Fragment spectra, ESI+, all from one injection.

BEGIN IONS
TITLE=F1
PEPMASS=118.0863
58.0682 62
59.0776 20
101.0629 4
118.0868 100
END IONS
Ion formula C5H12NO2+; adduct and structure open. RT = 71 s

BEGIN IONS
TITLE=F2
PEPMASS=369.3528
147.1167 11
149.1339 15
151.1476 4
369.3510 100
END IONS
Best ion formula, uncertain: C27H45+. RT = 249 s

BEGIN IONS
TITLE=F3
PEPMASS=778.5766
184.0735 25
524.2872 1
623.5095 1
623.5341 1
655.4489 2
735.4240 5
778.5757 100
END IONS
Best ion formula, uncertain: C45H81NO7P+. Estimated probability 0.72. RT = 381 s.
Assigned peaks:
- 778.5757 = C45H81NO7P+ (precursor)
- 184.0735 = C5H15NO4P+

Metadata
Study organism: Homo sapiens/Rattus norvegicus
Sample metadata: method: QTOF positive mode
Data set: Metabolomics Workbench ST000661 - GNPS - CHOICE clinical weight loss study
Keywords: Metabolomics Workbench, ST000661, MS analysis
